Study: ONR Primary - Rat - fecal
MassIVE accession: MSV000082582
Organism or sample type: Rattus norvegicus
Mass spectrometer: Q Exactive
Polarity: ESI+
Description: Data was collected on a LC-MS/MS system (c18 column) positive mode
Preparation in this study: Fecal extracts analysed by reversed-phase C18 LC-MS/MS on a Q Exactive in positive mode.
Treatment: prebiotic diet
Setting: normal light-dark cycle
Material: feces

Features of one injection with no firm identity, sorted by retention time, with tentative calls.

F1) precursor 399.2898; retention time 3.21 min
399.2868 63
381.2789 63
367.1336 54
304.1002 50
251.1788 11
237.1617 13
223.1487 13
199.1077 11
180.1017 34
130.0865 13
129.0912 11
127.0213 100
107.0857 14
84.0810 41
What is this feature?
Neutral losses: H2O to 381.2789. Small ions: 130.0865 C6H12NO2+, 129.0912 C7H13O2+, 107.0857 C8H11+, 84.0810 C5H10N+. Often a marker: 84.0810 (lysine or pipecolate immonium); isomers are possible.

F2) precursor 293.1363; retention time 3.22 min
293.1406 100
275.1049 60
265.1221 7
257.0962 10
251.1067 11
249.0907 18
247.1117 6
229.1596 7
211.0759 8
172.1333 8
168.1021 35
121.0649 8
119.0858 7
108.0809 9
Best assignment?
Small ions: 121.0649 C8H9O+, 119.0858 C9H11+, 108.0809 C7H10N+.

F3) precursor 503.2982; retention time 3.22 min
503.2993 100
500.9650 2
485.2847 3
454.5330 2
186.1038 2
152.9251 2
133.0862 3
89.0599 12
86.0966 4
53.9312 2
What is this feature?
Small ions: 133.0862 C6H13O3+, 89.0599 C4H9O2+, 86.0966 C5H12N+. Often a marker: 133.0862 (polyethylene glycol unit), 89.0599 (polyethylene glycol unit), 86.0966 (leucine or isoleucine immonium); isomers are possible. Candidate ion formulas, none certain: C24H43N2O9+ (score 0.09, explains 65%).

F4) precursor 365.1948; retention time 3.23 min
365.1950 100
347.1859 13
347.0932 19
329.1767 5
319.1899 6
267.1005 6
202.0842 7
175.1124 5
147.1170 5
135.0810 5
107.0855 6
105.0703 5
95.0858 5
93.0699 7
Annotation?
Best ion formula, uncertain: C20H29O6+. Estimated probability 0.57.
Fragment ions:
- 93.0699: C7H9+
- 95.0858: C7H11+
- 105.0703: C8H9+
- 107.0855: C8H11+
- 135.0810: C9H11O+
- 147.1170: C11H15+
- 175.1124: C12H15O+
- 319.1899: C19H27O4+ (CH2O2 lost)
- 329.1767: C20H25O4+ (2 H2O lost)
- 347.1859: C20H27O5+ (H2O lost)
- 365.1950: precursor

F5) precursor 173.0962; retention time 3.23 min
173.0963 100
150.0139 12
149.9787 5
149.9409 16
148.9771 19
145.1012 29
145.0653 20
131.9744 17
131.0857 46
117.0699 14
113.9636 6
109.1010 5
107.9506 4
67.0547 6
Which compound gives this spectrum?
The ion is C12H13O+. This scan alone may not settle the call. Estimated probability 0.97.
Fragment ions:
- 67.0547: C5H7+
- 117.0699: C9H9+ (C3H4O lost)
- 131.0857: C10H11+ (C2H2O lost)
- 145.0653: C10H9O+ (C2H4 lost)
- 145.1012: C11H13+ (CO lost)
- 173.0963: precursor

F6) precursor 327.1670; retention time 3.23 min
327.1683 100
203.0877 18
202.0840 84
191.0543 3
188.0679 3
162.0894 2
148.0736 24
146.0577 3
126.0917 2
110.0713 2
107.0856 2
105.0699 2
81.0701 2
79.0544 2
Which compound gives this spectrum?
Best ion formula, uncertain: C17H24N2NaO3+. Estimated probability 0.69.
Fragment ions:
- 148.0736: C7H11NNaO+
- 202.0840: C10H13NNaO2+
- 327.1683: precursor

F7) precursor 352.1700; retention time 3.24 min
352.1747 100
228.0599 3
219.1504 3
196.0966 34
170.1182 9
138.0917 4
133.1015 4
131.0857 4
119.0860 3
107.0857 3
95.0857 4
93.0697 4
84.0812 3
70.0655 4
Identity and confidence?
Small ions: 170.1182 C9H16NO2+, 138.0917 C8H12NO+, 133.1015 C10H13+, 131.0857 C10H11+, 119.0860 C9H11+, 107.0857 C8H11+, 95.0857 C7H11+, 93.0697 C7H9+, 84.0812 C5H10N+, 70.0655 C4H8N+.

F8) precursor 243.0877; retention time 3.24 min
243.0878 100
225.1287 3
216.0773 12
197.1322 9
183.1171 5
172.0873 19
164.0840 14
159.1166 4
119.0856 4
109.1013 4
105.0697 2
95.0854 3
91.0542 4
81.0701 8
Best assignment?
[M+H]+ of C12H10N4O2; best candidate, uncertain: lumichrome, Cc1cc2nc3[nH]c(=O)[nH]c(=O)c3nc2cc1C.

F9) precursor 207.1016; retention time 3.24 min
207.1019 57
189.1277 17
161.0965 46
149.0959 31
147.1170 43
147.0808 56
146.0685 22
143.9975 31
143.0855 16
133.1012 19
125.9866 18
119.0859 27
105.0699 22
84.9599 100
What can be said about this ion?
Ion C12H15O3+, likely [M+H]+ of C12H14O3; structure open. This scan alone may not settle the call. Estimated probability 0.89.
Fragment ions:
- 105.0699: C8H9+
- 119.0859: C9H11+ (C3H4O3 lost)
- 133.1012: C10H13+ (C2H2O3 lost)
- 143.0855: C11H11+ (CH2O2 + H2O lost)
- 147.0808: C10H11O+ (C2H4O2 lost)
- 149.0959: C10H13O+ (C2H2O2 lost)
- 161.0965: C11H13O+ (CH2O2 lost)
- 207.1019: precursor
Candidates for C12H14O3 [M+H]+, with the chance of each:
- COc1cc(CCCO)cc2ccoc12, p=0.39
- none of these, p=0.61

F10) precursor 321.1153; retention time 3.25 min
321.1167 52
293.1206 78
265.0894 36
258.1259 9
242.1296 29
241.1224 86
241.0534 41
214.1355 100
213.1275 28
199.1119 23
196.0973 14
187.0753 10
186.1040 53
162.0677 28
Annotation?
Neutral losses: CO to 293.1206. Candidate ion formulas, none certain: C17H21O4S+ (score 0.87, explains 89%). If right, neutral C17H20O4S, [M+H]+. If C17H21O4S+: fragment formulas: 293.1206 C16H21O3S+, 265.0894 C14H17O3S+, 241.1224 C16H17O2+, 241.0534 C11H13O4S+, 213.1275 C15H17O+, 199.1119 C14H15O+, 187.0753 C12H11O2+.

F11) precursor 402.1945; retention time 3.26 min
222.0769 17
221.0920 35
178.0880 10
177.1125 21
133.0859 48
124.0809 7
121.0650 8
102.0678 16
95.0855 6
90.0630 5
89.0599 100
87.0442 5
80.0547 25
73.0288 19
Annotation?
Small ions: 121.0650 C8H9O+, 95.0855 C7H11+, 89.0599 C4H9O2+, 87.0442 C4H7O2+, 73.0288 C3H5O2+. Often a marker: 89.0599 (polyethylene glycol unit); isomers are possible.

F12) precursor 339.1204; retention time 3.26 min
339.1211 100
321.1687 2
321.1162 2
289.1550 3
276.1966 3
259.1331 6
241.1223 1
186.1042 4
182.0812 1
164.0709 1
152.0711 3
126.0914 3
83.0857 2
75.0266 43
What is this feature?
The ion is C18H20NaO5+. Another ion of the same compound would help confirm this.

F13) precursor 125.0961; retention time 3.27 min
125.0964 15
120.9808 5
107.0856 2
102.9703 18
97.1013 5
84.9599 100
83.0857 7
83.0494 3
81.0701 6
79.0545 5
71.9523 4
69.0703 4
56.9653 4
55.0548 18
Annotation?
Ion C8H13O+, likely [M+H]+ of C8H12O; structure open. Some main peaks are unassigned, so the spectrum may be mixed.

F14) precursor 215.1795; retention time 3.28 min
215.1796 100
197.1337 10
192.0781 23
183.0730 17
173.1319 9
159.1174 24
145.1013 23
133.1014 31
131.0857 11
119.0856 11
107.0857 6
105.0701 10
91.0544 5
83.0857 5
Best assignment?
Neutral losses: C3H6 to 173.1319, C4H8 to 159.1174. Small ions: 173.1319 C13H17+, 159.1174 C12H15+, 145.1013 C11H13+, 133.1014 C10H13+, 131.0857 C10H11+, 119.0856 C9H11+, 107.0857 C8H11+, 105.0701 C8H9+, 91.0544 C7H7+, 83.0857 C6H11+. Often a marker: 91.0544 (benzyl or tropylium); isomers are possible.

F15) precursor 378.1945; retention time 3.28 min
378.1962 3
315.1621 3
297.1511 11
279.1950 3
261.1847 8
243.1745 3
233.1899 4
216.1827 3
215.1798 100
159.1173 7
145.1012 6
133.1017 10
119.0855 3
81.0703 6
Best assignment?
Small ions: 159.1173 C12H15+, 145.1012 C11H13+, 133.1017 C10H13+, 81.0703 C6H9+. Candidate ion formulas, none certain: C20H29ClN3O2+ (score 0.42, explains 90%).
